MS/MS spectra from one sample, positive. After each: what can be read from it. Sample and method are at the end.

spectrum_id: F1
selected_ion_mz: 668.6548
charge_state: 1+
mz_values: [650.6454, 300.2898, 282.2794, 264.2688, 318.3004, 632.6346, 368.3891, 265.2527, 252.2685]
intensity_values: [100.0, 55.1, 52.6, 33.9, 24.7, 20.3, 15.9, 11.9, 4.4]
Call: Likely the lipid Cer 42:0;O3 (C42H85NO4, [M+H]+). (p = 0.72). Observed at 1488 s.
Annotated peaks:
  252.2685: C17H34N+
  264.2688: C18H34N+
  265.2527: C18H33O+
  282.2794: C18H36NO+
  300.2898: C18H38NO2+
  318.3004: C18H40NO3+
  368.3891: C24H50NO+
  632.6346: C42H82NO2+ (2 H2O lost)
  650.6454: C42H84NO3+ (H2O lost)

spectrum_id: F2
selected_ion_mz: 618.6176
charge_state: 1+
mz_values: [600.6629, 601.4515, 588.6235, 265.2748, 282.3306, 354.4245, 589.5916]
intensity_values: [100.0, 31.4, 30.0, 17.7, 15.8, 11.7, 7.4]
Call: Reads as inorganic or metal-containing ion. A better scan would help confirm this. (p = 0.78). Observed at 1489 s.

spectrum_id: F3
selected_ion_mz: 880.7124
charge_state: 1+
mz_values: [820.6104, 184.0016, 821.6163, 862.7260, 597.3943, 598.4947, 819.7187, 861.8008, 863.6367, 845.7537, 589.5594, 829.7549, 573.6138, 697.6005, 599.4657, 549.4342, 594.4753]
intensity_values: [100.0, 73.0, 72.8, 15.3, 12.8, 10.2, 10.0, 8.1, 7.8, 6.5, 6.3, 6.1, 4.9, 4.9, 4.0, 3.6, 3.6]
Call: Tentative composition C52H99NO7P+. A better scan would help confirm this. Observed at 1495 s.

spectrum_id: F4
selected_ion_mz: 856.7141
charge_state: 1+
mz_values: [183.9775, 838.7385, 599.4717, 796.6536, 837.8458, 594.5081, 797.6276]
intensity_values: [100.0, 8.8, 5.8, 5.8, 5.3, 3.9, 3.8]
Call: Tentative composition C50H99NO7P+. A better scan would help confirm this. (p = 0.75). Observed at 1496 s.

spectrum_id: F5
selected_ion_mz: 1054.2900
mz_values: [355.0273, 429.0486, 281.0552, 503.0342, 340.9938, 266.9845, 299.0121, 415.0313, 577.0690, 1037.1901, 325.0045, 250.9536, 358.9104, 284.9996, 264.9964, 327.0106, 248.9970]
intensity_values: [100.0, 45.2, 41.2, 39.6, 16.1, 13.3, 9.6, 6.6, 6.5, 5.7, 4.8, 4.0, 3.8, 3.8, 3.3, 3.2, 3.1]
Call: Reads as siloxane background ion. A better scan would help confirm this. (p = 0.93). Observed at 1498 s.

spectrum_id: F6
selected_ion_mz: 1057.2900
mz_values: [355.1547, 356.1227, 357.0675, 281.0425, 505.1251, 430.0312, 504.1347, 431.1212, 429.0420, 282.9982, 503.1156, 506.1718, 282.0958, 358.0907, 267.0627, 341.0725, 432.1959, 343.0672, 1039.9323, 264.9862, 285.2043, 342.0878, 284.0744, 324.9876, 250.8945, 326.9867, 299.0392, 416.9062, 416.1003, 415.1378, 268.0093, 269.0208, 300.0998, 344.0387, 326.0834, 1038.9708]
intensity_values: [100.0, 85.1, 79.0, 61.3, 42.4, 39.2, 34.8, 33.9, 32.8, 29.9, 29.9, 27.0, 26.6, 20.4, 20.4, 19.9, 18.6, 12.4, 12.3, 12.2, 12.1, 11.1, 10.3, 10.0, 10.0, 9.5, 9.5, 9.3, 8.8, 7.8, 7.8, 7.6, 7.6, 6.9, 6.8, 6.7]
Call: Reads as siloxane background ion. A better scan would help confirm this. (p = 0.93). Observed at 1499 s.

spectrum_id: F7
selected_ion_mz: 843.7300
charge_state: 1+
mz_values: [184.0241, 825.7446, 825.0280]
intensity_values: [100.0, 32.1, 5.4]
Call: Tentative composition C49H100N2O6P+. Observed at 1503 s.

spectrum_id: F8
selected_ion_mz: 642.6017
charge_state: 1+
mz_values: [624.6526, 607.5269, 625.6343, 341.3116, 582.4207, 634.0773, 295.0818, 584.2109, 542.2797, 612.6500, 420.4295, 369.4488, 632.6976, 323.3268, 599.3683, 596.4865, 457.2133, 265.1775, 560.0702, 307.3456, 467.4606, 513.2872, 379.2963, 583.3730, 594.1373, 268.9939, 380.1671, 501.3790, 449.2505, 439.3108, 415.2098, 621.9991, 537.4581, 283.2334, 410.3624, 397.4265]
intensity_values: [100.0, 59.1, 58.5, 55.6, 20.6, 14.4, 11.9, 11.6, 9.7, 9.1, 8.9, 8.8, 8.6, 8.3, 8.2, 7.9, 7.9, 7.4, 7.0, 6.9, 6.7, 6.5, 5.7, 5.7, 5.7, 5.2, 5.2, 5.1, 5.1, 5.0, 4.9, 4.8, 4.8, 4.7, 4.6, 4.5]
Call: Tentative composition C39H80NO5+. Observed at 1504 s.

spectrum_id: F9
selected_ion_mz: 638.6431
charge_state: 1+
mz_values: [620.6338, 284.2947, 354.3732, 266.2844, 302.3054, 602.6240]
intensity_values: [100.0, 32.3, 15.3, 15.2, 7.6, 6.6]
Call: Likely the lipid Cer 41:0;O2 (C41H83NO3, [M+H]+). (p = 0.82). Observed at 1508 s.
Annotated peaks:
  266.2844: C18H36N+
  284.2947: C18H38NO+
  302.3054: C18H40NO2+
  354.3732: C23H48NO+
  602.6240: C41H80NO+ (2 H2O lost)
  620.6338: C41H82NO2+ (H2O lost)

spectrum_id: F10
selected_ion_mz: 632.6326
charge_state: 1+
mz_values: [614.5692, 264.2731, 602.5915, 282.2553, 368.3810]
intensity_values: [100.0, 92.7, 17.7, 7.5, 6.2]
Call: Tentative composition C42H82NO2+. Some main peaks are unassigned, so the spectrum may be mixed. Observed at 1515 s.

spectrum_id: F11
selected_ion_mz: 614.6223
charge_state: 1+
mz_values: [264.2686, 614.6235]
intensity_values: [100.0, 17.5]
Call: Likely the lipid Cer 42:1;O2 (C42H83NO3, [M+H-2H2O]+). (p = 0.88). Observed at 1515 s.
Annotated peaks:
  264.2686: C18H34N+
  614.6235: precursor

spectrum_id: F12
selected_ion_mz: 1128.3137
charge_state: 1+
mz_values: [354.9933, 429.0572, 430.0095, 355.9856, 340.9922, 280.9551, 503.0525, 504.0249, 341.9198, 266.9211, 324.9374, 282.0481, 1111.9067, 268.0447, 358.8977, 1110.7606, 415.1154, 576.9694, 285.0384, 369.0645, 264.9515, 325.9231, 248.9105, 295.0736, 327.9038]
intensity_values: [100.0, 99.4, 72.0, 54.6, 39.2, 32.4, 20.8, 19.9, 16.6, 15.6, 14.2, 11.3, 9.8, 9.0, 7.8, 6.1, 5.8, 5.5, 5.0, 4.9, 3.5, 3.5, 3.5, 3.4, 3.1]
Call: Reads as siloxane background ion. A better scan would help confirm this. (p = 0.93). Observed at 1522 s.

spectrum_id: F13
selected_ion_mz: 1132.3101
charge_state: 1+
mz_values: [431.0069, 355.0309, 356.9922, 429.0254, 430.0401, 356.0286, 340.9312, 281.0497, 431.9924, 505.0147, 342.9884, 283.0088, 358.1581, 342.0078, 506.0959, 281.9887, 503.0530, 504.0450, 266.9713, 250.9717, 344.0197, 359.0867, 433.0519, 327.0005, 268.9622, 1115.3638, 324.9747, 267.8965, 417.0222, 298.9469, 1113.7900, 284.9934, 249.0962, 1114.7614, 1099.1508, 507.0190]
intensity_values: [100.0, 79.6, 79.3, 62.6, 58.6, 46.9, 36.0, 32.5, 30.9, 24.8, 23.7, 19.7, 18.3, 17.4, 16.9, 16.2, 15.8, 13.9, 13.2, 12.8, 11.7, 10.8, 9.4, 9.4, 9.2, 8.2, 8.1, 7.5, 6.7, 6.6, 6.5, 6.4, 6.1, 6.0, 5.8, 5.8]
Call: Reads as siloxane background ion. A better scan would help confirm this. (p = 0.93). Observed at 1524 s.

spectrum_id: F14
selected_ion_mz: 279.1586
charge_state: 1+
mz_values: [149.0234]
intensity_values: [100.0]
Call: Likely formula C16H22O4 ([M+H]+, ion C16H23O4+). Likely class: Benzene and substituted derivatives. (p = 0.77). Observed at 1526 s.
Annotated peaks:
  149.0234: C8H5O3+
Possible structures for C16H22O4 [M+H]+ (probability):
  Dibutyl phthalate, CCCCOC(=O)c1ccccc1C(=O)OCCCC: 27%
  Diisobutyl phthalate, CC(C)COC(=O)c1ccccc1C(=O)OCC(C)C: 7%
  Octyl hydrogen phthalate, CCCCCCCCOC(=O)c1ccccc1C(=O)O: 6%
  not listed: 60%

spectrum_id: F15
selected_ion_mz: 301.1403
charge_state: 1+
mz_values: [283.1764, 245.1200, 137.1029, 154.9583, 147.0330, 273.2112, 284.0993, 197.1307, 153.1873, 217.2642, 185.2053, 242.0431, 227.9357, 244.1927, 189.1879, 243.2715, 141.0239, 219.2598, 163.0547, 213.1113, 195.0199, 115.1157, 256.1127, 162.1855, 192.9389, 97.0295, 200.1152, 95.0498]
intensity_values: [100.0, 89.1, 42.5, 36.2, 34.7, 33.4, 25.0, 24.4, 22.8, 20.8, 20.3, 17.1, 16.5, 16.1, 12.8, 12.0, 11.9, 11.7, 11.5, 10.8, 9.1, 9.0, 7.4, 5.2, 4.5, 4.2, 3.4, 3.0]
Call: Tentative composition C16H22NaO4+. Observed at 1530 s.

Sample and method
Source: Homo sapiens
Instrument: LTQ Velos ETD
Preparation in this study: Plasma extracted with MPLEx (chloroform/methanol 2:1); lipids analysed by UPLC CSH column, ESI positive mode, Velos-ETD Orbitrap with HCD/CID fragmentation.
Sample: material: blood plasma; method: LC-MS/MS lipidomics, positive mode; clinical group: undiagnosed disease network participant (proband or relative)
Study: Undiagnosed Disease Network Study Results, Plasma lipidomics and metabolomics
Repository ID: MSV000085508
